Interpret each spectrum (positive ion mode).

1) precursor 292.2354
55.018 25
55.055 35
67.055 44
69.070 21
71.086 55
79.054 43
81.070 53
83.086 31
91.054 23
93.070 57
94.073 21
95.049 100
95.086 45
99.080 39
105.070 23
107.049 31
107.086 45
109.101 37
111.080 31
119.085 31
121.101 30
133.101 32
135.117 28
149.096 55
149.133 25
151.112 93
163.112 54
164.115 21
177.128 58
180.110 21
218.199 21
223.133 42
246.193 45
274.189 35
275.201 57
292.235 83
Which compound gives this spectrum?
Ion formula C19H31O2+; adduct and structure open. What was isolated is the M+1 isotope of that ion. tR 5.2 min.

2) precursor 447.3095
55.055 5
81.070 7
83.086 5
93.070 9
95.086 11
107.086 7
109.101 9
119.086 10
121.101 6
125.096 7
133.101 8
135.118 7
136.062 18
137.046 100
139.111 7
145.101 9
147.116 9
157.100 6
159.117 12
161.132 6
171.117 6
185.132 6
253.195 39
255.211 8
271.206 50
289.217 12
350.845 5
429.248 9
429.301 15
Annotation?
Likely formula C27H42O5 ([M+H]+, ion C27H43O5+). tR 4.8 min.
Peak formulas, by exact mass: 429.301 C27H41O4+ loss of H2O; 289.217 C19H29O2+; 271.206 C19H27O+; 255.211 C19H27+; 253.195 C19H25+; 185.132 C14H17+; 171.117 C13H15+; 161.132 C12H17+; 159.117 C12H15+; 157.100 C12H13+; 147.116 C11H15+; 145.101 C11H13+; 139.111 C9H15O+; 125.096 C8H13O+; 119.086 C9H11+; 109.101 C8H13+; 107.086 C8H11+; 95.086 C7H11+; 93.070 C7H9+; 83.086 C6H11+; 81.070 C6H9+; 55.055 C4H7+

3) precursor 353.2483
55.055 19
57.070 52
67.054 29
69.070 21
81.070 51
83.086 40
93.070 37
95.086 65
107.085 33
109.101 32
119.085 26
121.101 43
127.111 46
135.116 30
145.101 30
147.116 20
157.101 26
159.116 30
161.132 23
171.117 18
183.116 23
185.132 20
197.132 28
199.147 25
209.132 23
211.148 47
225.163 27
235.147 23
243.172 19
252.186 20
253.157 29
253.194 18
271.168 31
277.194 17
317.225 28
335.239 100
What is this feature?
Best ion formula, uncertain: C24H33O2+. tR 4.9 min.
Peak formulas, by exact mass: 211.148 C16H19+; 209.132 C16H17+; 199.147 C15H19+; 197.132 C15H17+; 185.132 C14H17+; 183.116 C14H15+; 171.117 C13H15+; 161.132 C12H17+; 159.116 C12H15+; 157.101 C12H13+; 147.116 C11H15+; 145.101 C11H13+; 127.111 C8H15O+; 119.085 C9H11+; 109.101 C8H13+; 107.085 C8H11+; 95.086 C7H11+; 93.070 C7H9+; 83.086 C6H11+; 81.070 C6H9+; 69.070 C5H9+; 67.054 C5H7+; 57.070 C4H9+; 55.055 C4H7+

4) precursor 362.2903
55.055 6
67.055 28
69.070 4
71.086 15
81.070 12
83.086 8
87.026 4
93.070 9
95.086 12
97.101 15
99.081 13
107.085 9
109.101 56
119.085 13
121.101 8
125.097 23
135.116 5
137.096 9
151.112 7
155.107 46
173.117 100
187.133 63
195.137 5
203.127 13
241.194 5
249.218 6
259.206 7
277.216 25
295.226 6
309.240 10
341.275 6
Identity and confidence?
Likely formula C19H36O5 ([M+NH4]+, ion C19H40NO5+). tR 5.1 min.
Peak formulas, by exact mass: 295.226 C18H31O3+ loss of CH9NO2; 277.216 C18H29O2+ loss of CH11NO3; 259.206 C18H27O+; 203.127 C10H19O4+; 187.133 C10H19O3+; 173.117 C9H17O3+; 155.107 C9H15O2+; 151.112 C10H15O+; 137.096 C9H13O+; 125.097 C8H13O+; 119.085 C9H11+; 109.101 C8H13+; 107.085 C8H11+; 99.081 C6H11O+; 97.101 C7H13+; 95.086 C7H11+; 93.070 C7H9+; 83.086 C6H11+; 81.070 C6H9+; 71.086 C5H11+; 69.070 C5H9+; 67.055 C5H7+; 55.055 C4H7+

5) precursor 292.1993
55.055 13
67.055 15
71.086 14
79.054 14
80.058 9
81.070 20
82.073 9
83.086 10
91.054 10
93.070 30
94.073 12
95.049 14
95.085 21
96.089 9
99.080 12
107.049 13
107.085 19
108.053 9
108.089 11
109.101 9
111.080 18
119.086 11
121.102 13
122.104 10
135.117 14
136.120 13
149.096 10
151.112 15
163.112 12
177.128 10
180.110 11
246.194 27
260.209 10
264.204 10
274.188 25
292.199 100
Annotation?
Ion formula C18H27O3+; adduct and structure open. What was isolated is the M+1 isotope of that ion. tR 5.2 min.

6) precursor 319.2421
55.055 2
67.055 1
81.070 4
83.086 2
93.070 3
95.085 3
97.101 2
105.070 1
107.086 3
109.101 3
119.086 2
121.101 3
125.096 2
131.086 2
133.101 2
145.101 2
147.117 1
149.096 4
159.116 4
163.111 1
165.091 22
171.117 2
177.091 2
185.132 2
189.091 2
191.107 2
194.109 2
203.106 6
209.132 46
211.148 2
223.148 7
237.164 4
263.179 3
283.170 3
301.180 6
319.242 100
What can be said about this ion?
Best ion formula, uncertain: C24H31+. Another ion of the same compound would help confirm this. tR 5.0 min.
Peak formulas, by exact mass: 319.242 C24H31+ (precursor); 263.179 C20H23+ loss of C4H8; 237.164 C18H21+ loss of C6H10; 223.148 C17H19+ loss of C7H12; 209.132 C16H17+; 185.132 C14H17+; 159.116 C12H15+; 145.101 C11H13+; 131.086 C10H11+; 109.101 C8H13+; 107.086 C8H11+; 97.101 C7H13+; 95.085 C7H11+; 93.070 C7H9+; 81.070 C6H9+; 55.055 C4H7+

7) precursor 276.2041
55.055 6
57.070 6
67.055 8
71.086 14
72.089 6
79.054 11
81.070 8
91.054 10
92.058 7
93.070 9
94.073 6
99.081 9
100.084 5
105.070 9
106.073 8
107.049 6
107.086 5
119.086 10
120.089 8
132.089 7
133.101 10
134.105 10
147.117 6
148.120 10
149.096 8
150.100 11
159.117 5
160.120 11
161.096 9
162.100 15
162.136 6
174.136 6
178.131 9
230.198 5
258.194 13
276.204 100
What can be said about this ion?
Ion formula C18H27O2+; adduct and structure open. What was isolated is the M+1 isotope of that ion. tR 5.2 min.

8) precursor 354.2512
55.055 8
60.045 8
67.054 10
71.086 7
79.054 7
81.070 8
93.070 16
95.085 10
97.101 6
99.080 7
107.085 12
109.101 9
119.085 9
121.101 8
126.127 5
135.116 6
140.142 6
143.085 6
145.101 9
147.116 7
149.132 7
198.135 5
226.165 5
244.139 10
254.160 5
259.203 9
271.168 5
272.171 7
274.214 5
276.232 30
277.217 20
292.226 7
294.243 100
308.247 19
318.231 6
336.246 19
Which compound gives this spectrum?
Best ion formula, uncertain: C24H33O2+. What was isolated is the M+1 isotope of that ion. tR 4.7 min.

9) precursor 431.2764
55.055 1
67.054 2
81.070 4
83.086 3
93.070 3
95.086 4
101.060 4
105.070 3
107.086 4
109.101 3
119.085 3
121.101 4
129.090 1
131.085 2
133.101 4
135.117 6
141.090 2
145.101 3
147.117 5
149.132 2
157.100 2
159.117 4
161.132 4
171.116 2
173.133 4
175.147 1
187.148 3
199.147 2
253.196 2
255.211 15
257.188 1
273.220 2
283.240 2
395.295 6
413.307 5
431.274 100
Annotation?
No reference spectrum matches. Formula: undetermined. Small ions: 173.133 C13H17+, 161.132 C12H17+, 159.117 C12H15+, 147.117 C11H15+, 145.101 C11H13+, 119.085 C9H11+, 109.101 C8H13+, 107.086 C8H11+, 105.070 C8H9+, 101.060 C5H9O2+, 95.086 C7H11+, 93.070 C7H9+, 83.086 C6H11+, 81.070 C6H9+, 67.054 C5H7+, 55.055 C4H7+. tR 4.7 min.

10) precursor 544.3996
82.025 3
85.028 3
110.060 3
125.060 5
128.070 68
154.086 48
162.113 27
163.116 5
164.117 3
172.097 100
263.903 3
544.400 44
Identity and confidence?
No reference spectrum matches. Ranked ion formulas (unconfirmed): C33H54NO5+ 0.88. Assuming C33H54NO5+: main product ions: 172.097 C8H14NO3+, 162.113 C7H16NO3+, 154.086 C8H12NO2+, 125.060 C7H9O2+. tR 4.9 min.

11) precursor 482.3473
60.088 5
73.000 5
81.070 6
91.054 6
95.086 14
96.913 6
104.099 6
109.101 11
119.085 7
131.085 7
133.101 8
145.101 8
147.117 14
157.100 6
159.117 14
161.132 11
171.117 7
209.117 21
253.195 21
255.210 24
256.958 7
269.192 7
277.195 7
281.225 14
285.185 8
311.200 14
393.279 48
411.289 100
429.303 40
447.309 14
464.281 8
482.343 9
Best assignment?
Likely formula C27H44O6 ([M+NH4]+, ion C27H48NO6+). Class: Steroids and steroid derivatives. tR 4.7 min.
Peak formulas, by exact mass: 482.343 C27H48NO6+ (precursor); 411.289 C27H39O3+ loss of H9NO3; 393.279 C27H37O2+ loss of H11NO4; 255.210 C19H27+; 253.195 C19H25+; 209.117 C12H17O3+; 171.117 C13H15+; 161.132 C12H17+; 159.117 C12H15+; 157.100 C12H13+; 147.117 C11H15+; 145.101 C11H13+; 131.085 C10H11+; 119.085 C9H11+; 109.101 C8H13+; 95.086 C7H11+; 91.054 C7H7+; 81.070 C6H9+

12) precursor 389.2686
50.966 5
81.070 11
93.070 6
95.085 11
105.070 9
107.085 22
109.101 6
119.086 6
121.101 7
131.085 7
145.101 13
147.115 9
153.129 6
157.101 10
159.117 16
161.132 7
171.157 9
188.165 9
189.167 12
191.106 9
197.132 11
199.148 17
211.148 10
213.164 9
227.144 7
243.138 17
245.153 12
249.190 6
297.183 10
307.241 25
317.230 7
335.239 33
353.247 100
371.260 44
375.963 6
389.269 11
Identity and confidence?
Likely 3-alpha-7-beta-12-keto, CC(CCC(=O)O)C1CCC2C3C(O)CC4CC(O)CCC4(C)C3CC(=O)C12C (C24H38O5, [M+H-H2O]+). tR 4.8 min.
Possible structures (probability): 3-alpha-7-beta-12-keto, CC(CCC(=O)O)C1CCC2C3C(O)CC4CC(O)CCC4(C)C3CC(=O)C12C as [M+H-H2O]+: 0.71; 9(11),(5beta)-Cholenic acid-3alpha-ol-12-one, CC(CCC(=O)O)C1CCC2C3CCC4CC(O)CCC4(C)C3=CC(=O)C12C as [M+H]+: 0.18; something else: 0.11
Peak formulas, by exact mass: 389.269 C24H37O4+ (precursor); 353.247 C24H33O2+ loss of 2 H2O; 307.241 C23H31+ loss of CH6O4; 245.153 C16H21O2+; 243.138 C16H19O2+; 227.144 C16H19O+; 213.164 C16H21+; 211.148 C16H19+; 199.148 C15H19+; 197.132 C15H17+; 191.106 C12H15O2+; 161.132 C12H17+; 159.117 C12H15+; 157.101 C12H13+; 145.101 C11H13+; 131.085 C10H11+; 119.086 C9H11+; 109.101 C8H13+; 107.085 C8H11+; 105.070 C8H9+; 95.085 C7H11+; 93.070 C7H9+; 81.070 C6H9+

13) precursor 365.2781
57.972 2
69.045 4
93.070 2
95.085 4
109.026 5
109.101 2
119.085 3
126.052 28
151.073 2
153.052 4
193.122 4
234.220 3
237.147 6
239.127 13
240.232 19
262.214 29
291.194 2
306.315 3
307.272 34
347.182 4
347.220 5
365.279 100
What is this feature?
[M+Na]+ of C19H38N2O3; probably Lauramidopropyl betaine, CCCCCCCCCCCC(=O)NCCC[N+](C)(C)CC(=O)[O-] or a near isomer. tR 4.9 min.
Possible structures for C19H38N2O3 [M+Na]+ (probability): Lauramidopropyl betaine, CCCCCCCCCCCC(=O)NCCC[N+](C)(C)CC(=O)[O-]: 0.89; something else: 0.11
Peak formulas, by exact mass: 365.279 C19H38N2NaO3+ (precursor); 307.272 C17H36N2NaO+ loss of C2H2O2; 291.194 C16H28NaO3+ loss of C3H10N2; 262.214 C15H29NNaO+; 240.232 C15H30NO+; 237.147 C12H22NaO3+; 234.220 C14H29NNa+; 193.122 C12H17O2+; 153.052 C6H10NaO3+; 151.073 C7H12NaO2+; 126.052 C4H9NNaO2+; 119.085 C9H11+; 109.101 C8H13+; 109.026 C4H6NaO2+; 95.085 C7H11+; 93.070 C7H9+; 69.045 C3H5N2+

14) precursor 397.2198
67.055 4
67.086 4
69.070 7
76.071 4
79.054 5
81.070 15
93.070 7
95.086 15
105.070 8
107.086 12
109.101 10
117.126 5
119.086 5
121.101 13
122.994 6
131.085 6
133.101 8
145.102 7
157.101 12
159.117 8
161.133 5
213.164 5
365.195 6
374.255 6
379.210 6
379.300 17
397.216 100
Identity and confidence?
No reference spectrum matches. Formula: undetermined. Precursor loses H2O to 379.210, CH4O to 365.195. Small ions: 161.133 C12H17+, 159.117 C12H15+, 157.101 C12H13+, 145.102 C11H13+, 131.085 C10H11+, 119.086 C9H11+, 109.101 C8H13+, 107.086 C8H11+, 105.070 C8H9+, 95.086 C7H11+, 93.070 C7H9+, 81.070 C6H9+, 79.054 C6H7+, 69.070 C5H9+, 67.055 C5H7+. tR 4.9 min.

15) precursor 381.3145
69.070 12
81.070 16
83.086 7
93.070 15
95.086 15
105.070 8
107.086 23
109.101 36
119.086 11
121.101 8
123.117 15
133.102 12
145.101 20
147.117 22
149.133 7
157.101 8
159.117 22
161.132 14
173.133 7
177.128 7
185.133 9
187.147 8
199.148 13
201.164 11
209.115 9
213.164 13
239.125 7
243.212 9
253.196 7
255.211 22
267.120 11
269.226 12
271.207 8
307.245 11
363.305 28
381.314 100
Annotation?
Best ion formula, uncertain: C27H41O+. A better scan would help confirm this. tR 4.7 min.
Possible structures (probability): Calcitriol, C=C1C(=CC=C2CCCC3(C)C2CCC3C(C)CCCC(C)(C)O)CC(O)CC1O as [M+H-2H2O]+: 0.27; CC(C=CC1CC1C)C1CCC2C3=CC=C4CC(O)CCC4(C)C3CCC21C as [M+H]+: 0.07; Secalciferol, C=C1CCC(O)CC1=CC=C1CCCC2(C)C1CCC2C(C)CCC(O)C(C)(C)O as [M+H-2H2O]+: 0.05; CC(CCCC(C)(C)O)C1CCC2C3=CC=C4CC(O)CC(O)C4(C)C3CCC21C as [M+H-2H2O]+: 0.04; something else: 0.57
Peak formulas, by exact mass: 381.314 C27H41O+ (precursor); 363.305 C27H39+ loss of H2O; 269.226 C20H29+; 255.211 C19H27+; 253.196 C19H25+; 213.164 C16H21+; 201.164 C15H21+; 199.148 C15H19+; 187.147 C14H19+; 185.133 C14H17+; 177.128 C12H17O+; 173.133 C13H17+; 161.132 C12H17+; 159.117 C12H15+; 157.101 C12H13+; 149.133 C11H17+; 147.117 C11H15+; 145.101 C11H13+; 123.117 C9H15+; 119.086 C9H11+; 109.101 C8H13+; 107.086 C8H11+; 105.070 C8H9+; 95.086 C7H11+; 93.070 C7H9+; 83.086 C6H11+; 81.070 C6H9+; 69.070 C5H9+

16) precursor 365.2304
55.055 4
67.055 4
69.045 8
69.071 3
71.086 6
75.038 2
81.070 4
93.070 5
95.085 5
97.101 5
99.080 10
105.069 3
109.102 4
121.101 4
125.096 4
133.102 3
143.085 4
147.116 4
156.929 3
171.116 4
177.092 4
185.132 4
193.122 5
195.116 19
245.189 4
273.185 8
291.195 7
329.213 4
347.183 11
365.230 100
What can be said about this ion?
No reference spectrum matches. Formula: undetermined. Small ions: 143.085 C11H11+, 125.096 C8H13O+, 99.080 C6H11O+, 97.101 C7H13+, 95.085 C7H11+, 93.070 C7H9+, 81.070 C6H9+, 71.086 C5H11+, 69.045 C3H5N2+, 67.055 C5H7+, 55.055 C4H7+. tR 4.8 min.

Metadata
Source given for the study: environmental samples
Instrument: Q Exactive
Method: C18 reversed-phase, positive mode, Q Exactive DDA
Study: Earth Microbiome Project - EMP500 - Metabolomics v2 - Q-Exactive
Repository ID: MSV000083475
